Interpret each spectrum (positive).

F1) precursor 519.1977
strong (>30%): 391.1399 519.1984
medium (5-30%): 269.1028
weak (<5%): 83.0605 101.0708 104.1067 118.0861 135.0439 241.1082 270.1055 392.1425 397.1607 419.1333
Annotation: By mass alone: 118.0861 C5H12NO2+. Formula candidates: C25H31N2O10+, score 0.21; C26H35N2O5S2+, score 0.13. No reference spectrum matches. RT 3.0 min.

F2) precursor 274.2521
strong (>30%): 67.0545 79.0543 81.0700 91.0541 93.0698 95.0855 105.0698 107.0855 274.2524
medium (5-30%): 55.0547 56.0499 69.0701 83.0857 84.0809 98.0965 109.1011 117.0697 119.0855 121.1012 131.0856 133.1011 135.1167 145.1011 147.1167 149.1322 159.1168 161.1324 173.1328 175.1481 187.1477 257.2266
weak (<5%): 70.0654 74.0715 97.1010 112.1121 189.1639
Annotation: Tentatively nonadeca-4,7,10,13,16-pentaen-1-amine, CCC=CCC=CCC=CCC=CCC=CCCCN or a related isomer (C19H31N, [M+H]+). (p = 0.59). RT 3.0 min.
Structure candidates for C19H31N [M+H]+, most likely first: nonadeca-4,7,10,13,16-pentaen-1-amine, CCC=CCC=CCC=CCC=CCC=CCCCN 0.59 | CCCCCC=CC1(C=CCCCCN)C=CCC=C1 0.04 | none of these 0.37
Peak formulas, by exact mass: 55.0547 = C4H7+ | 56.0499 = C3H6N+ | 67.0545 = C5H7+ | 69.0701 = C5H9+ | 70.0654 = C4H8N+ | 79.0543 = C6H7+ | 81.0700 = C6H9+ | 83.0857 = C6H11+ | 84.0809 = C5H10N+ | 91.0541 = C7H7+ | 93.0698 = C7H9+ | 95.0855 = C7H11+ | 97.1010 = C7H13+ | 98.0965 = C6H12N+ | 105.0698 = C8H9+ | 107.0855 = C8H11+ | 109.1011 = C8H13+ | 112.1121 = C7H14N+ | 117.0697 = C9H9+ | 119.0855 = C9H11+ | 121.1012 = C9H13+ | 131.0856 = C10H11+ | 133.1011 = C10H13+ | 135.1167 = C10H15+ | 145.1011 = C11H13+ | 147.1167 = C11H15+ | 149.1322 = C11H17+ | 159.1168 = C12H15+ | 161.1324 = C12H17+ | 173.1328 = C13H17+ | 175.1481 = C13H19+ (loss of C6H13N) | 187.1477 = C14H19+ (loss of C5H13N) | 189.1639 = C14H21+ (loss of C5H11N) | 257.2266 = C19H29+ (loss of NH3) | 274.2524 = C19H32N+ precursor

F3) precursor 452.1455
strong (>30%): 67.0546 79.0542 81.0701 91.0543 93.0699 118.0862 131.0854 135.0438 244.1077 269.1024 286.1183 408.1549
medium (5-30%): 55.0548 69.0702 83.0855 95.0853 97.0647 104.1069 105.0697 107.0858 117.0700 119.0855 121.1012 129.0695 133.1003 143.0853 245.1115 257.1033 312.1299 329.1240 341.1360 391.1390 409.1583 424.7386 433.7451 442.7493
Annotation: Neutral losses: CO2 to 408.1549. By mass alone: 143.0853 C11H11+, 131.0854 C10H11+, 129.0695 C10H9+, 121.1012 C9H13+, 119.0855 C9H11+, 118.0862 C5H12NO2+, 117.0700 C9H9+, 107.0858 C8H11+, 105.0697 C8H9+, 104.1069 C5H14NO+, 97.0647 C6H9O+, 95.0853 C7H11+, 93.0699 C7H9+, 91.0543 C7H7+, 83.0855 C6H11+, 81.0701 C6H9+, 79.0542 C6H7+, 69.0702 C5H9+, 67.0546 C5H7+, 55.0548 C4H7+. Formula candidates: C18H27N3NaO7S+, score 0.12. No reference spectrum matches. RT 3.0 min.

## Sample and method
Source given for the study: environmental samples
Instrument: Q Exactive
Preparation in this study: C18 reversed-phase UHPLC on a Thermo Q Exactive, positive-mode data-dependent LC-MS/MS.
Sample: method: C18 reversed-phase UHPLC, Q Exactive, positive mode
Data set: EMP 500 Metabolomics
